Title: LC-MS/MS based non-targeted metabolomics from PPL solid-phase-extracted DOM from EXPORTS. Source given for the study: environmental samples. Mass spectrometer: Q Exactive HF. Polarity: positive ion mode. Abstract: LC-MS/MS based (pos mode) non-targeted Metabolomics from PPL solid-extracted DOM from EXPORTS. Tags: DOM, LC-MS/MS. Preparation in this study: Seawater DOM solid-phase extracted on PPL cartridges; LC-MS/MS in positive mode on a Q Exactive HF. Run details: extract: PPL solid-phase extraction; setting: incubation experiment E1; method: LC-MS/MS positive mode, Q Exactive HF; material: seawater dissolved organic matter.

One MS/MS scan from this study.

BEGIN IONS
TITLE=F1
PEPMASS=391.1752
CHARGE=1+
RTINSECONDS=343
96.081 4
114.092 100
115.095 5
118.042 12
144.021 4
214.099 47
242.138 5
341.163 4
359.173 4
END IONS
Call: Composition C21H27O7+; not identified further. This scan alone may not settle the call. Much of the strong signal is not assigned to this ion.
